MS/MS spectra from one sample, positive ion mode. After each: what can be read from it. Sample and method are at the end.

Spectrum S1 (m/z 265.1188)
{55.0550, 48} = C4H7+
{67.0549, 66} = C5H7+ (loss of C8H10N2O4)
{69.0705, 50} = C5H9+ (loss of C8H8N2O4)
{71.0498, 45} = C4H7O+ (loss of C9H10N2O3)
{79.0548, 59} = C6H7+ (loss of C7H10N2O4)
{81.0705, 92} = C6H9+ (loss of C7H8N2O4)
{85.0653, 47} = C5H9O+ (loss of C8H8N2O3)
{93.0703, 84} = C7H9+ (loss of C6H8N2O4)
{95.0496, 43} = C6H7O+ (loss of C7H10N2O3)
{95.0859, 92} = C7H11+ (loss of C6H6N2O4)
{99.0445, 100} = C5H7O2+ (loss of C8H10N2O2)
{105.0701, 57} = C8H9+ (loss of C5H8N2O4)
{107.0859, 57} = C8H11+ (loss of C5H6N2O4)
{109.0653, 56} = C7H9O+ (loss of C6H8N2O3)
{119.0860, 62} = C9H11+ (loss of C4H6N2O4)
{121.0652, 44} = C8H9O+ (loss of C5H8N2O3)
{121.1013, 69} = C9H13+ (loss of C4H4N2O4)
{123.0811, 42} = C8H11O+ (loss of C5H6N2O3)
{135.0808, 44} = C9H11O+ (loss of C4H6N2O3)
{161.0965, 39} = C11H13O+ (loss of C2H4N2O3)
{205.1223, 53}
{247.1320, 82}
Assignment: Ion formula C13H17N2O4+; adduct and structure open. This scan alone may not settle the call. Estimated probability 0.93. Retention time: 7.2 min.

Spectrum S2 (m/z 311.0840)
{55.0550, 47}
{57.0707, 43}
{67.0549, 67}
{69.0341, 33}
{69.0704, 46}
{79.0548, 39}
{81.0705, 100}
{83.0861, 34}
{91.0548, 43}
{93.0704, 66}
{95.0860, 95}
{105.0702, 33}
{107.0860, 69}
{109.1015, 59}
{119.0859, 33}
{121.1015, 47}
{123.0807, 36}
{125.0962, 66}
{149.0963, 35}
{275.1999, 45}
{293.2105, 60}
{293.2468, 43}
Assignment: Fragments with one fitting formula: 119.0859 C9H11+, 109.1015 C8H13+, 107.0860 C8H11+, 105.0702 C8H9+, 95.0860 C7H11+, 93.0704 C7H9+, 91.0548 C7H7+, 83.0861 C6H11+, 81.0705 C6H9+, 79.0548 C6H7+, 69.0704 C5H9+, 69.0341 C4H5O+, 67.0549 C5H7+, 57.0707 C4H9+, 55.0550 C4H7+. Often a marker: 91.0548 (benzyl or tropylium); isomers are possible. Candidate ion formulas, none certain: C19H16ClO2+, score 0.42; C18H16O3P+, score 0.38. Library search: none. Retention time: 7.2 min.

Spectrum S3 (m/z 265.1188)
{55.0550, 61} = C4H7+
{67.0548, 56} = C5H7+ (loss of C8H10N2O4)
{69.0705, 47} = C5H9+ (loss of C8H8N2O4)
{79.0548, 42} = C6H7+ (loss of C7H10N2O4)
{81.0705, 86} = C6H9+ (loss of C7H8N2O4)
{85.0654, 44} = C5H9O+ (loss of C8H8N2O3)
{91.0546, 41} = C7H7+ (loss of C6H10N2O4)
{93.0704, 100} = C7H9+ (loss of C6H8N2O4)
{95.0497, 43} = C6H7O+ (loss of C7H10N2O3)
{95.0860, 76} = C7H11+ (loss of C6H6N2O4)
{99.0446, 85} = C5H7O2+ (loss of C8H10N2O2)
{105.0704, 49} = C8H9+ (loss of C5H8N2O4)
{107.0861, 44} = C8H11+ (loss of C5H6N2O4)
{109.0653, 48} = C7H9O+ (loss of C6H8N2O3)
{119.0857, 47} = C9H11+ (loss of C4H6N2O4)
{121.0652, 40} = C8H9O+ (loss of C5H8N2O3)
{121.1014, 60} = C9H13+ (loss of C4H4N2O4)
{135.0804, 40} = C9H11O+ (loss of C4H6N2O3)
{161.0958, 39} = C11H13O+ (loss of C2H4N2O3)
{205.1224, 53}
{207.1019, 38} = C12H15O3+ (loss of CH2N2O)
{247.1324, 80}
Assignment: Ion formula C13H17N2O4+; adduct and structure open. This scan alone may not settle the call. Estimated probability 0.93. Retention time: 7.3 min.

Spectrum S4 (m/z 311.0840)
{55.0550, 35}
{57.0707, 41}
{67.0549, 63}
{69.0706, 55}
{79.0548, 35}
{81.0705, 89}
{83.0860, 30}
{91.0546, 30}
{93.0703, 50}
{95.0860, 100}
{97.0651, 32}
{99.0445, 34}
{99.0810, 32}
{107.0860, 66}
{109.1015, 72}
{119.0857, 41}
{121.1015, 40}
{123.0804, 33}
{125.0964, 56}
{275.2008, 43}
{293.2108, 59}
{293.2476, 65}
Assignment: Fragments with one fitting formula: 119.0857 C9H11+, 109.1015 C8H13+, 107.0860 C8H11+, 95.0860 C7H11+, 93.0703 C7H9+, 91.0546 C7H7+, 83.0860 C6H11+, 81.0705 C6H9+, 79.0548 C6H7+, 69.0706 C5H9+, 67.0549 C5H7+, 57.0707 C4H9+, 55.0550 C4H7+. Often a marker: 91.0546 (benzyl or tropylium); isomers are possible. Candidate ion formulas, none certain: C19H16ClO2+, score 0.40; C18H16O3P+, score 0.36. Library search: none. Retention time: 7.3 min.

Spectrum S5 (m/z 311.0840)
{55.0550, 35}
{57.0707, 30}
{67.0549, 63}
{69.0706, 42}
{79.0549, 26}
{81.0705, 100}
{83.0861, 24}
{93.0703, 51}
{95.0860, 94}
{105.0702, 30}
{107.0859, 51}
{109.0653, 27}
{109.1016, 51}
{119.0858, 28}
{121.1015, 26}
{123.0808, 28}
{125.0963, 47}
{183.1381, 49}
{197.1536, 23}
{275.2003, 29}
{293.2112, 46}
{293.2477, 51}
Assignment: Fragments with one fitting formula: 119.0858 C9H11+, 109.1016 C8H13+, 107.0859 C8H11+, 105.0702 C8H9+, 95.0860 C7H11+, 93.0703 C7H9+, 83.0861 C6H11+, 81.0705 C6H9+, 79.0549 C6H7+, 69.0706 C5H9+, 67.0549 C5H7+, 57.0707 C4H9+, 55.0550 C4H7+. Candidate ion formulas, none certain: C19H16ClO2+, score 0.42; C18H16O3P+, score 0.40. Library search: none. Retention time: 7.3 min.

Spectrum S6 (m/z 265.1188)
{55.0550, 56} = C4H7+
{67.0549, 87} = C5H7+ (loss of C8H10N2O4)
{69.0705, 63} = C5H9+ (loss of C8H8N2O4)
{71.0498, 45} = C4H7O+ (loss of C9H10N2O3)
{79.0549, 54} = C6H7+ (loss of C7H10N2O4)
{81.0705, 100} = C6H9+ (loss of C7H8N2O4)
{85.0653, 50} = C5H9O+ (loss of C8H8N2O3)
{93.0704, 91} = C7H9+ (loss of C6H8N2O4)
{95.0498, 59} = C6H7O+ (loss of C7H10N2O3)
{95.0860, 81} = C7H11+ (loss of C6H6N2O4)
{99.0446, 95} = C5H7O2+ (loss of C8H10N2O2)
{105.0702, 49} = C8H9+ (loss of C5H8N2O4)
{107.0860, 64} = C8H11+ (loss of C5H6N2O4)
{109.0651, 52} = C7H9O+ (loss of C6H8N2O3)
{119.0857, 51} = C9H11+ (loss of C4H6N2O4)
{121.1013, 65} = C9H13+ (loss of C4H4N2O4)
{145.1011, 44} = C11H13+ (loss of C2H4N2O4)
{147.0803, 43} = C10H11O+ (loss of C3H6N2O3)
{149.0966, 44} = C10H13O+ (loss of C3H4N2O3)
{205.1228, 55}
{247.1326, 82}
{247.1694, 52}
Assignment: Ion formula C13H17N2O4+; adduct and structure open. This scan alone may not settle the call. Estimated probability 0.93. Retention time: 7.3 min.

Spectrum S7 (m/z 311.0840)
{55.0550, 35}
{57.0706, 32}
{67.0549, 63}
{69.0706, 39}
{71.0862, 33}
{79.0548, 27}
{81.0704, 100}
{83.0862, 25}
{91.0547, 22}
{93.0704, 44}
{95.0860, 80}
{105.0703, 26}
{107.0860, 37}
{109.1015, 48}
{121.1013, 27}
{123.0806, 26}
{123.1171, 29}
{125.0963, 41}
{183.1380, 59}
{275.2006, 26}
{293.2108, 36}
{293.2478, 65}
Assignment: Fragments with one fitting formula: 109.1015 C8H13+, 107.0860 C8H11+, 105.0703 C8H9+, 95.0860 C7H11+, 93.0704 C7H9+, 91.0547 C7H7+, 83.0862 C6H11+, 81.0704 C6H9+, 79.0548 C6H7+, 71.0862 C5H11+, 69.0706 C5H9+, 67.0549 C5H7+, 57.0706 C4H9+, 55.0550 C4H7+. Often a marker: 91.0547 (benzyl or tropylium); isomers are possible. Formula: undetermined. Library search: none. Retention time: 7.3 min.

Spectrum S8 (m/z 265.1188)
{55.0551, 47} = C4H7+
{67.0549, 63} = C5H7+ (loss of C8H10N2O4)
{69.0706, 51} = C5H9+ (loss of C8H8N2O4)
{71.0498, 50} = C4H7O+ (loss of C9H10N2O3)
{81.0705, 100} = C6H9+ (loss of C7H8N2O4)
{85.0654, 52} = C5H9O+ (loss of C8H8N2O3)
{93.0703, 89} = C7H9+ (loss of C6H8N2O4)
{95.0497, 67} = C6H7O+ (loss of C7H10N2O3)
{95.0860, 94} = C7H11+ (loss of C6H6N2O4)
{99.0445, 94} = C5H7O2+ (loss of C8H10N2O2)
{105.0702, 60} = C8H9+ (loss of C5H8N2O4)
{107.0861, 56} = C8H11+ (loss of C5H6N2O4)
{109.0649, 58} = C7H9O+ (loss of C6H8N2O3)
{109.1017, 53} = C8H13+ (loss of C5H4N2O4)
{119.0856, 53} = C9H11+ (loss of C4H6N2O4)
{121.1012, 57} = C9H13+ (loss of C4H4N2O4)
{123.0806, 43} = C8H11O+ (loss of C5H6N2O3)
{135.0806, 50} = C9H11O+ (loss of C4H6N2O3)
{145.1014, 48} = C11H13+ (loss of C2H4N2O4)
{205.1225, 43}
{207.1017, 49} = C12H15O3+ (loss of CH2N2O)
{247.1325, 78}
Assignment: C13H17N2O4+; most likely C13H16N2O4 as [M+H]+. No structure assigned. This scan alone may not settle the call. Estimated probability 0.73. Retention time: 7.3 min.
Structure candidates for C13H16N2O4 [M+H]+, most likely first: Phenylacetylglutamine, NC(=O)CCC(NC(=O)Cc1ccccc1)C(=O)O 23%; none of these 77%

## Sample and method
Source given for the study: chemicals
Mass spectrometer: Q Exactive Plus
Study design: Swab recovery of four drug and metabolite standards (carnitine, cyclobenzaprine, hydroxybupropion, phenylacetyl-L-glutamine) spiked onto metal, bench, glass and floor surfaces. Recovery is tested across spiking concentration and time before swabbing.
Time: 10080 min
Setting: Floor surface
Dose: 50 uM
Material: carnitine
Project: Swabbing Project Massive Documents data
Accession: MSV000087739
